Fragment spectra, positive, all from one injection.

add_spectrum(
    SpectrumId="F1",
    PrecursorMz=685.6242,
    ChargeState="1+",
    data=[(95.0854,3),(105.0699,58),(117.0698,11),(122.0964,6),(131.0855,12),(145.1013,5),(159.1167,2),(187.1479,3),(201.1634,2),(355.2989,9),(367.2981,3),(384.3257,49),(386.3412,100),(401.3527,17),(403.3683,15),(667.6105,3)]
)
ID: Best ion formula, uncertain: C44H81N2O3+. (p = 0.67). RT 25.1 min.
Annotated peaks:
  105.0699: C8H9+
  117.0698: C9H9+
  122.0964: C8H12N+
  131.0855: C10H11+
  145.1013: C11H13+
  355.2989: C25H39O+
  384.3257: C26H42NO+
  386.3412: C26H44NO+
  401.3527: C26H45N2O+
  403.3683: C26H47N2O+
Chance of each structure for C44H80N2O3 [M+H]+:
  15% CCCCCCCCCCCCCCCCCC(=O)NCc1cccc(CNC(=O)CCCCCCCCCCC(O)CCCCCC)c1
  4% CCCCCCCCCCCCCCCCCC(=O)NCc1ccc(CNC(=O)CCCCCCCCCCC(O)CCCCCC)cc1 (in silico)
  81% other

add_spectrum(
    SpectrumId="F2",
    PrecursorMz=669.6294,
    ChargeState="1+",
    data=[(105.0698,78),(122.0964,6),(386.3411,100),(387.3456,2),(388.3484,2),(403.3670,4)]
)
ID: Tentatively CCCCCCCCCCCCCCCCCC(=O)NCc1cccc(CNC(=O)CCCCCCCCCCCCCCCCC)c1 or a related isomer (C44H80N2O2, [M+H]+). (p = 0.62). RT 24.8 min.
Annotated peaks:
  105.0698: C8H9+
  122.0964: C8H12N+
  386.3411: C26H44NO+
Chance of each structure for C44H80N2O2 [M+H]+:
  62% CCCCCCCCCCCCCCCCCC(=O)NCc1cccc(CNC(=O)CCCCCCCCCCCCCCCCC)c1
  38% other

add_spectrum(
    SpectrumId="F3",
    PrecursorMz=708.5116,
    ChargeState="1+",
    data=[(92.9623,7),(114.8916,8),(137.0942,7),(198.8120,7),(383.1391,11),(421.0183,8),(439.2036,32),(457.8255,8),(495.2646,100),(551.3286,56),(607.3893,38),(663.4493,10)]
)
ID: Tentative formulas, best first: C44H71NO4P+ (69% of fragment height). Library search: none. RT 25.1 min.

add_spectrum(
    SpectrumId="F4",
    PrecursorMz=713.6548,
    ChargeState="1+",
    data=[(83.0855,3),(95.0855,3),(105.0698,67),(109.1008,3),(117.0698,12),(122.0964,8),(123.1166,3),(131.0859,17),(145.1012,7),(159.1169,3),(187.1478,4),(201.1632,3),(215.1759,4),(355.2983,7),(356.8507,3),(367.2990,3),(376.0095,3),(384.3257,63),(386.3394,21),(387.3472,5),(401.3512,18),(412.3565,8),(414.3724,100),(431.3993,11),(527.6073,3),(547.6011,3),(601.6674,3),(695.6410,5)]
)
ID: Tentative formulas, best first: C46H85N2O3+ (100% of fragment height). Top candidate: [M+H]+ of C46H84N2O3. Assuming C46H85N2O3+: main product ions: 695.6410 C46H83N2O2+, 431.3993 C28H51N2O+, 414.3724 C28H48NO+, 412.3565 C28H46NO+, 401.3512 C26H45N2O+, 386.3394 C26H44NO+, 384.3257 C26H42NO+, 355.2983 C25H39O+, 145.1012 C11H13+, 131.0859 C10H11+, 122.0964 C8H12N+, 117.0698 C9H9+, 105.0698 C8H9+. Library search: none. RT 25.1 min.

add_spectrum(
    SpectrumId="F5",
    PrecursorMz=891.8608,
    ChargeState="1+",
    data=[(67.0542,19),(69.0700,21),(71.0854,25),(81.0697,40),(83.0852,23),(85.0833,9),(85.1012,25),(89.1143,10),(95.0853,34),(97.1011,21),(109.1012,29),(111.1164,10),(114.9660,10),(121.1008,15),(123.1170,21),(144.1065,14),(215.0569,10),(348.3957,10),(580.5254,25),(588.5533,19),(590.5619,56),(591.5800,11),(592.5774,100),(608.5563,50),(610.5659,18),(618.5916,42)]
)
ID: Low-mass fragments fit 123.1170 C9H15+, 121.1008 C9H13+, 111.1164 C8H15+, 109.1012 C8H13+, 97.1011 C7H13+, 95.0853 C7H11+, 85.1012 C6H13+, 83.0852 C6H11+, 81.0697 C6H9+, 71.0854 C5H11+, 69.0700 C5H9+, 67.0542 C5H7+. No formula scored well. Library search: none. RT 24.9 min.

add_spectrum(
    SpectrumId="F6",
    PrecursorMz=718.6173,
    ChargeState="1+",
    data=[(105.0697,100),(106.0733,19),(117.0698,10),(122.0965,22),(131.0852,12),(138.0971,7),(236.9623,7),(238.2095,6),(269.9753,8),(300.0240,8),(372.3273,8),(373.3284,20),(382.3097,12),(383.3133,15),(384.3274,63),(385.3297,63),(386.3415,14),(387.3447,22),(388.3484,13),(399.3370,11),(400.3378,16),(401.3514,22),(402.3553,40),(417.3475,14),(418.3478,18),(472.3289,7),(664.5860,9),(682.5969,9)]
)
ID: Low-mass fragments fit 131.0852 C10H11+, 122.0965 C8H12N+, 117.0698 C9H9+, 105.0697 C8H9+. No formula scored well. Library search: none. RT 25.2 min.

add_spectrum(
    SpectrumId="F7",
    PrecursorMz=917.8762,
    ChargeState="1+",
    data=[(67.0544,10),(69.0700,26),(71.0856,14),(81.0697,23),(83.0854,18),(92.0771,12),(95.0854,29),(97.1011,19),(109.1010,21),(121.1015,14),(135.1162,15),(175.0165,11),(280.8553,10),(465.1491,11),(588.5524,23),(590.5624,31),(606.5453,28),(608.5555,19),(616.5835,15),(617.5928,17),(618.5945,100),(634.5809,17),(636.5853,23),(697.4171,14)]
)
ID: Low-mass fragments fit 135.1162 C10H15+, 121.1015 C9H13+, 109.1010 C8H13+, 97.1011 C7H13+, 95.0854 C7H11+, 83.0854 C6H11+, 81.0697 C6H9+, 71.0856 C5H11+, 69.0700 C5H9+, 67.0544 C5H7+. No formula scored well. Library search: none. RT 24.8 min.

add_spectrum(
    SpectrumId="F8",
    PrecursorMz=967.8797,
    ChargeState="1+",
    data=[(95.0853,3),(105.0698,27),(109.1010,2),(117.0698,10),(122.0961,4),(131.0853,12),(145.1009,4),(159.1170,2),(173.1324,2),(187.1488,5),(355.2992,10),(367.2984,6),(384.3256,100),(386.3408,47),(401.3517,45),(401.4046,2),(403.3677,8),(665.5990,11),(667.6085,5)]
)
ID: Low-mass fragments fit 131.0853 C10H11+, 117.0698 C9H9+, 105.0698 C8H9+. No formula scored well. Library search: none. RT 24.8 min.

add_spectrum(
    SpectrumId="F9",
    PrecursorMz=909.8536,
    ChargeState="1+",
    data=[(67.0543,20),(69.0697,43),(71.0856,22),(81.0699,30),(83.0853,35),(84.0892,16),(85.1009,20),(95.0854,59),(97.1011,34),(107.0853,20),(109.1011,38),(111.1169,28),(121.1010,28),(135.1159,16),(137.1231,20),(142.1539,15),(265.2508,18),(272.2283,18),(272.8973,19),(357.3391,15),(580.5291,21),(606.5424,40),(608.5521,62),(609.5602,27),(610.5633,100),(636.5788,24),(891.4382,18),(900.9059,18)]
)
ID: Low-mass fragments fit 135.1159 C10H15+, 121.1010 C9H13+, 111.1169 C8H15+, 109.1011 C8H13+, 107.0853 C8H11+, 97.1011 C7H13+, 95.0854 C7H11+, 85.1009 C6H13+, 83.0853 C6H11+, 81.0699 C6H9+, 71.0856 C5H11+, 69.0697 C5H9+, 67.0543 C5H7+. No formula scored well. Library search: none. RT 24.9 min.

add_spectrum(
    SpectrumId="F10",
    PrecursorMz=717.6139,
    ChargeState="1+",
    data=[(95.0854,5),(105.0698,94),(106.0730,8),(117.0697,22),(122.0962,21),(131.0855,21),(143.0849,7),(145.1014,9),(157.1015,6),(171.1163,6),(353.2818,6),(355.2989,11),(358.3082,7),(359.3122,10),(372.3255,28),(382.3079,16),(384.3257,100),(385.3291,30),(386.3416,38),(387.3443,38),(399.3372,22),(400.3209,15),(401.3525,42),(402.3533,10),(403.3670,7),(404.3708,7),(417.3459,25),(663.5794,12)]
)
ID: Neutral losses: 3 H2O to 663.5794. Low-mass fragments fit 171.1163 C13H15+, 157.1015 C12H13+, 145.1014 C11H13+, 143.0849 C11H11+, 131.0855 C10H11+, 122.0962 C8H12N+, 117.0697 C9H9+, 105.0698 C8H9+, 95.0854 C7H11+. Tentative formulas, best first: C44H81N2O5+ (94% of fragment height). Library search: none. RT 25.0 min.

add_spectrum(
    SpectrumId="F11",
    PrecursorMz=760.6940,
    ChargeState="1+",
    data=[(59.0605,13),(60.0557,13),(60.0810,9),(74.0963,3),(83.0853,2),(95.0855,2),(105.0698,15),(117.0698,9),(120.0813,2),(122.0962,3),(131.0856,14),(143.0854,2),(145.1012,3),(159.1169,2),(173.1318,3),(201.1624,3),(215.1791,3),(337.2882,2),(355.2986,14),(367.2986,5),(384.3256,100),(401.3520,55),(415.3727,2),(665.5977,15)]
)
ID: Low-mass fragments fit 131.0856 C10H11+, 117.0698 C9H9+, 105.0698 C8H9+, 60.0810 C3H10N+, 59.0605 C2H7N2+. No formula scored well. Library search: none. RT 25.0 min.

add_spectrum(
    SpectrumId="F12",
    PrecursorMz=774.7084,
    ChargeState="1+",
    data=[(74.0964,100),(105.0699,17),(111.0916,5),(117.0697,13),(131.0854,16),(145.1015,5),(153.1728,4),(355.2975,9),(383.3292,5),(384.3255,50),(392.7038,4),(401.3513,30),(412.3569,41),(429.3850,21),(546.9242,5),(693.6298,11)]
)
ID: Low-mass fragments fit 131.0854 C10H11+, 117.0697 C9H9+, 105.0699 C8H9+, 74.0964 C4H12N+. No formula scored well. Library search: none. RT 25.2 min.

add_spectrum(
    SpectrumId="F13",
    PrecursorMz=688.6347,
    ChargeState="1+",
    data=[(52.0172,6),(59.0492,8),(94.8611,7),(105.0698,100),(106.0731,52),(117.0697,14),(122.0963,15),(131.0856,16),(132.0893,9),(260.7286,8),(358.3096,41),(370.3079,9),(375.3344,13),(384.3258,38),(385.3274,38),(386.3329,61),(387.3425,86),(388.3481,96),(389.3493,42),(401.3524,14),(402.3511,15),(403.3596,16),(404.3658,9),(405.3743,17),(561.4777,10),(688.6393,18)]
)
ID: Low-mass fragments fit 131.0856 C10H11+, 122.0963 C8H12N+, 117.0697 C9H9+, 105.0698 C8H9+, 59.0492 C3H7O+, 52.0172 C3H2N+. No formula scored well. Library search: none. RT 25.0 min.

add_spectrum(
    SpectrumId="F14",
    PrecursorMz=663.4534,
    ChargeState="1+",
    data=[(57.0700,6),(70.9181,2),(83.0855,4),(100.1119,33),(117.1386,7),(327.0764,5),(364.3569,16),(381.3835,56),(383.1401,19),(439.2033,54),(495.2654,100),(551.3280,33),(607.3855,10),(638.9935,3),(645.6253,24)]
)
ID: Likely Tris(2,4-di-tert-butylphenyl)phosphate, CC(C)(C)c1ccc(OP(=O)(Oc2ccc(C(C)(C)C)cc2C(C)(C)C)Oc2ccc(C(C)(C)C)cc2C(C)(C)C)c(C(C)(C)C)c1 or a close isomer (C42H63O4P, [M+H]+). Class: Organic phosphoric acids and derivatives. (p = 0.77). RT 25.2 min.
Annotated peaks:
  57.0700: C4H9+
  83.0855: C6H11+
  327.0764: C18H16O4P+
  383.1401: C22H24O4P+
  439.2033: C26H32O4P+
  495.2654: C30H40O4P+
  551.3280: C34H48O4P+
Chance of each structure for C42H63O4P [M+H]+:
  40% Tris(2,4-di-tert-butylphenyl)phosphate, CC(C)(C)c1ccc(OP(=O)(Oc2ccc(C(C)(C)C)cc2C(C)(C)C)Oc2ccc(C(C)(C)C)cc2C(C)(C)C)c(C(C)(C)C)c1
  3% tris(3,5-ditert-butylphenyl) phosphate, CC(C)(C)c1cc(OP(=O)(Oc2cc(C(C)(C)C)cc(C(C)(C)C)c2)Oc2cc(C(C)(C)C)cc(C(C)(C)C)c2)cc(C(C)(C)C)c1
  57% other

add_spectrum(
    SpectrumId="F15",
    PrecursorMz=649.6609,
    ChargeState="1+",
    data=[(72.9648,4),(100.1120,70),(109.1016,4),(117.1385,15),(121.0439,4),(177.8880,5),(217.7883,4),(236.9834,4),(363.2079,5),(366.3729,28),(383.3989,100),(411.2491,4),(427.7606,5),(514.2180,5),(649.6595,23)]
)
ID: Tentatively N-[6-(octadecanoylamino)hexyl]octadecanamide, CCCCCCCCCCCCCCCCCC(=O)NCCCCCCNC(=O)CCCCCCCCCCCCCCCCC or a related isomer (C42H84N2O2, [M+H]+). Class: Fatty Acyls. (p = 0.52). RT 25.0 min.
Annotated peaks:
  100.1120: C6H14N+
  109.1016: C8H13+
  117.1385: C6H17N2+
  366.3729: C24H48NO+
  383.3989: C24H51N2O+
  649.6595: C42H85N2O2+ (precursor)
Chance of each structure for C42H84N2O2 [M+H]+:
  37% N-[6-(octadecanoylamino)hexyl]octadecanamide, CCCCCCCCCCCCCCCCCC(=O)NCCCCCCNC(=O)CCCCCCCCCCCCCCCCC
  63% other

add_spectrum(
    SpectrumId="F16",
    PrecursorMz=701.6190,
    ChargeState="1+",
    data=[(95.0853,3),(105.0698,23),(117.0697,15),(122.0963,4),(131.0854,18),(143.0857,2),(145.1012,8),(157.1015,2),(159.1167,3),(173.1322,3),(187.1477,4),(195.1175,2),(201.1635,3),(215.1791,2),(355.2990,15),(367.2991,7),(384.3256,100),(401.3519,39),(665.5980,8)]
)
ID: Tentatively CCCCCCC(O)CCCCCCCCCCC(=O)NCc1cccc(CNC(=O)CCCCCCCCCCC(O)CCCCCC)c1 or a related isomer (C44H80N2O4, [M+H]+). Class: Fatty Acyls. (p = 0.54). RT 25.1 min.
Annotated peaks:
  105.0698: C8H9+
  117.0697: C9H9+
  122.0963: C8H12N+
  131.0854: C10H11+
  145.1012: C11H13+
  355.2990: C25H39O+
  367.2991: C26H39O+
  384.3256: C26H42NO+
  401.3519: C26H45N2O+
  665.5980: C44H77N2O2+ loss of 2 H2O
Chance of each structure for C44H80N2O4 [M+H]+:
  54% CCCCCCC(O)CCCCCCCCCCC(=O)NCc1cccc(CNC(=O)CCCCCCCCCCC(O)CCCCCC)c1
  46% other

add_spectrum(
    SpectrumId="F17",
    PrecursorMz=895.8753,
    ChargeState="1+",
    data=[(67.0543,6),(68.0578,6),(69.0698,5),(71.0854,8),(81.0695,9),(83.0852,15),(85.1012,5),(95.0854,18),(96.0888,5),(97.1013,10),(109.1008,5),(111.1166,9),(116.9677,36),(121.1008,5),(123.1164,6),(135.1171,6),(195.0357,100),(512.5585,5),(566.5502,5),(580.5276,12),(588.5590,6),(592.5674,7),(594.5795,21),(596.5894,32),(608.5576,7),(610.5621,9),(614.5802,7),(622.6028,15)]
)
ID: Low-mass fragments fit 135.1171 C10H15+, 123.1164 C9H15+, 111.1166 C8H15+, 109.1008 C8H13+, 97.1013 C7H13+, 95.0854 C7H11+, 85.1012 C6H13+, 83.0852 C6H11+, 81.0695 C6H9+, 71.0854 C5H11+, 69.0698 C5H9+, 67.0543 C5H7+. No formula scored well. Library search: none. RT 24.9 min.

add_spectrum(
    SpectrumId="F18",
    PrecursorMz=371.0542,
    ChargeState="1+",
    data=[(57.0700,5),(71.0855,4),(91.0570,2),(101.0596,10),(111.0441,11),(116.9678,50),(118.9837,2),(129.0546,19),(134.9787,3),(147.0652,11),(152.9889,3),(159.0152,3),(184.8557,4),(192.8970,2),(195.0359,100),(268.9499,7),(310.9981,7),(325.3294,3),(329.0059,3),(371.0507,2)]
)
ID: Reads as metal adduct ion. (p = 0.78). RT 25.1 min.

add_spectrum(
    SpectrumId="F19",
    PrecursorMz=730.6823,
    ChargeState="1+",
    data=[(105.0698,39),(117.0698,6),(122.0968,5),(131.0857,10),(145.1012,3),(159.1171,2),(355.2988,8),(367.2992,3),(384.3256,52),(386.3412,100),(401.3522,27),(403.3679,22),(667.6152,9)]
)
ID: Low-mass fragments fit 131.0857 C10H11+, 122.0968 C8H12N+, 117.0698 C9H9+, 105.0698 C8H9+. Tentative formulas, best first: C46H88N3O3+ (98% of fragment height). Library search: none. RT 25.3 min.

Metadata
Organism: Homo sapiens
Mass spectrometer: Thermo Q Exactive Orbitrap
Sample: genotype: wild type; strain: A549; time: 24 hours; method: reversed phase C30, positive mode; material: lung cancer cells; sample source: A549 cell line
Dataset: Compare lipid homeostasis in two distinct non-small cell lung cancer cell lines
Repository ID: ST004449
